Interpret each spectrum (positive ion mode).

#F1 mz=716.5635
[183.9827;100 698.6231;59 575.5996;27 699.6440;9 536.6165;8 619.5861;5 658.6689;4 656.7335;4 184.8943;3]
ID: Tentative composition C40H78NO9+. A better scan would help confirm this. Some main peaks are unassigned, so the spectrum may be mixed. It comes off at 51.2 min.

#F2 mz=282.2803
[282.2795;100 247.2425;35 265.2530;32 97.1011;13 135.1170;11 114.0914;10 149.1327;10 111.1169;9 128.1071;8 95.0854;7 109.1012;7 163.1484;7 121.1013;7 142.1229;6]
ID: By mass alone: 142.1229 C8H16NO+, 128.1071 C7H14NO+, 114.0914 C6H12NO+, 111.1169 C8H15+, 109.1012 C8H13+, 97.1011 C7H13+, 95.0854 C7H11+. No confident formula. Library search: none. It comes off at 51.5 min.

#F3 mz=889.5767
[629.5690;100[C38H77O6+] 871.6700;13 605.3723;5 345.3504;5[C25H45+] 583.3610;4]
ID: C47H86O13P+; most likely C47H85O13P as [M+H]+. No structure assigned. A better scan would help confirm this. Confidence 0.85. It comes off at 51.6 min.

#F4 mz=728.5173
[146.9820;100[C2H5NaO4P+] 545.4548;78 523.4725;50[C33H63O4+] 669.4467;49[C35H67NaO8P+ (C3H9N lost)] 728.5211;28[precursor] 546.4579;18 670.4517;13 524.4764;12 413.2071;3 441.2384;3]
ID: C38H76NNaO8P+; most likely C38H76NO8P as [M+Na]+. No structure assigned. Class: Glycerophospholipids. Confidence 0.89. It comes off at 51.1 min.

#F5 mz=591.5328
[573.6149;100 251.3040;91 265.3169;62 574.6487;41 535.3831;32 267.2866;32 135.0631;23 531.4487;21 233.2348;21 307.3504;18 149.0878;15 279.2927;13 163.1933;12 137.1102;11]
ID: Tentative composition C38H71O4+. It comes off at 51.4 min.

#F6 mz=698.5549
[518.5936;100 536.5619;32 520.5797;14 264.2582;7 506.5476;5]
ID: The ion is C40H76NO8+. A better scan would help confirm this. Some main peaks are unassigned, so the spectrum may be mixed. It comes off at 51.2 min.

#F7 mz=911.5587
[651.6266;100[C42H83O4+] 283.0241;57 629.6830;27 669.6569;6]
ID: Tentative composition C47H85NaO13P+. Confidence 0.65. It comes off at 51.6 min.

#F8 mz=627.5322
[341.3048;100[C21H41O3+] 627.5341;43[precursor] 95.0853;29[C7H11+] 119.0854;20[C9H11+] 109.1010;18[C8H13+] 203.1793;16[C15H23+] 91.0539;15[C7H7+] 133.1011;15[C10H13+] 105.0697;14[C8H9+] 93.0696;12[C7H9+] 395.3151;10[C24H43O4+] 97.1009;10[C7H13+] 123.1166;9[C9H15+] 131.0856;8[C10H11+]]
ID: Tentative composition C41H71O4+. It comes off at 51.1 min.

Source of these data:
Organism or sample type: Homo sapiens
Acquired on: LTQ Orbitrap Velos
Preparation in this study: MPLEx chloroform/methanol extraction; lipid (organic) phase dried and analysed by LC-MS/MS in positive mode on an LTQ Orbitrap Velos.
Time: 0 hours
Material: Calu-3 2B4 cells
Treatment: MERS-CoV expressing RFP infection
Method: lipidomics, positive mode
Data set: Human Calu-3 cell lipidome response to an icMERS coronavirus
